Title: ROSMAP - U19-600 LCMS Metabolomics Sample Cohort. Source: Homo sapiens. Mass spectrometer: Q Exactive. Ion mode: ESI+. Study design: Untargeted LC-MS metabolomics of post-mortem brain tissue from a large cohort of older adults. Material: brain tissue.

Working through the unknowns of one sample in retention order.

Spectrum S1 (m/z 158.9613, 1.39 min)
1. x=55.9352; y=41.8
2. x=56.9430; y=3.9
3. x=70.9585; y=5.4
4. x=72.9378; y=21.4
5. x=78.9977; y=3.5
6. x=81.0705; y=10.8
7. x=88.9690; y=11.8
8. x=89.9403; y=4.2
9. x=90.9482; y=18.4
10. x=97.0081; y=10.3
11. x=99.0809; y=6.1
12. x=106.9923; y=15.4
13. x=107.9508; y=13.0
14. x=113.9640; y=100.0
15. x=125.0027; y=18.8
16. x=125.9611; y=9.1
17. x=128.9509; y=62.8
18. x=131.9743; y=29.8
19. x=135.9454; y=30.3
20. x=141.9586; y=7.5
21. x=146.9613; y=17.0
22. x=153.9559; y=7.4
Likely inorganic or metal-containing ion. Confidence 0.80.

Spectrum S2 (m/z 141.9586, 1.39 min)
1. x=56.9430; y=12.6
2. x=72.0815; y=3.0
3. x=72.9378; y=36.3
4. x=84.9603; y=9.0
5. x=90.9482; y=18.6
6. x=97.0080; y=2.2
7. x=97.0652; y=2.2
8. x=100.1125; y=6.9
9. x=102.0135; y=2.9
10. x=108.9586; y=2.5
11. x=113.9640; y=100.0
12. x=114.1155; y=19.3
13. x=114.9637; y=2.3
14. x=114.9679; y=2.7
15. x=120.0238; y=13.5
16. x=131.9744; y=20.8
Likely inorganic or metal-containing ion. Confidence 0.80.

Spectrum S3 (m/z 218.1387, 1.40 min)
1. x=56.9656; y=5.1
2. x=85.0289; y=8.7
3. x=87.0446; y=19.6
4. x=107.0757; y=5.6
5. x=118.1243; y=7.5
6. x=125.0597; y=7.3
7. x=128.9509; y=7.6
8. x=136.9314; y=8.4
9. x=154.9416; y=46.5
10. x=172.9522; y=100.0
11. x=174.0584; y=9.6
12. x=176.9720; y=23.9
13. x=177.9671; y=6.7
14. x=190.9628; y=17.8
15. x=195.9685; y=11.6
Ion formula probably C10H20NO4+. Much of the strong signal is not assigned to this ion.
